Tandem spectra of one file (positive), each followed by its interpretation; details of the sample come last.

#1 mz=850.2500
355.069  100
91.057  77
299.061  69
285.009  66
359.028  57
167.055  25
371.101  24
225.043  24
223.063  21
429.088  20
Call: Reads as siloxane background ion. Confidence 0.95. Elutes at 690 s.

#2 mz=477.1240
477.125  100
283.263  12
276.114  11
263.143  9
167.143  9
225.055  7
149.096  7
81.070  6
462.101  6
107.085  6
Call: By mass alone: 167.143 C11H19O+, 149.096 C10H13O+, 107.085 C8H11+, 81.070 C6H9+. Formula: undetermined. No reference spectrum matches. Elutes at 684 s.

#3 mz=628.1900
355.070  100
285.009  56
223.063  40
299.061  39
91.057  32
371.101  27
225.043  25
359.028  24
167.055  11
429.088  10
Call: Reads as siloxane background ion. Confidence 0.95. Elutes at 690 s.

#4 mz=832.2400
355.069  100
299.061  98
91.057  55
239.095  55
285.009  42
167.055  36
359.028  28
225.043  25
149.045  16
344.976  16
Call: Reads as siloxane background ion. Confidence 0.95. Elutes at 691 s.

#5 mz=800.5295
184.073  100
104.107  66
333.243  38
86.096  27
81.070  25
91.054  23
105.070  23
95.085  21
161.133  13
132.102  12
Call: By mass alone: 132.102 C6H14NO2+, 105.070 C8H9+, 104.107 C5H14NO+, 95.085 C7H11+, 91.054 C7H7+, 86.096 C5H12N+, 81.070 C6H9+. Possible markers: 104.107 (choline), 91.054 (benzyl or tropylium). Formula: undetermined. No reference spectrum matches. Elutes at 691 s.

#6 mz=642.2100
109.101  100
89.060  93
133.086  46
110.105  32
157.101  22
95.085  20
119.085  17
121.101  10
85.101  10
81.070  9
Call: By mass alone: 157.101 C12H13+, 119.085 C9H11+, 109.101 C8H13+, 95.085 C7H11+, 89.060 C4H9O2+, 85.101 C6H13+, 81.070 C6H9+. Possible markers: 89.060 (polyethylene glycol unit). Formula: undetermined. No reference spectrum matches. Elutes at 691 s.

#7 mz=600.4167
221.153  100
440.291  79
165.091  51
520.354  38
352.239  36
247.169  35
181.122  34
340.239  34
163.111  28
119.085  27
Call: By mass alone: 165.091 C10H13O2+, 163.111 C11H15O+, 119.085 C9H11+. Ranked ion formulas (unconfirmed): C36H59NO4P+, score 0.34. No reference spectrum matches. Elutes at 685 s.

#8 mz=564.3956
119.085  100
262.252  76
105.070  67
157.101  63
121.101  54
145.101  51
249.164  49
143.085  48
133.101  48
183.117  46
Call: By mass alone: 157.101 C12H13+, 143.085 C11H11+, 119.085 C9H11+, 105.070 C8H9+. Ranked ion formulas (unconfirmed): C36H55NO2P+, score 0.08. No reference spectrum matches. Elutes at 692 s.
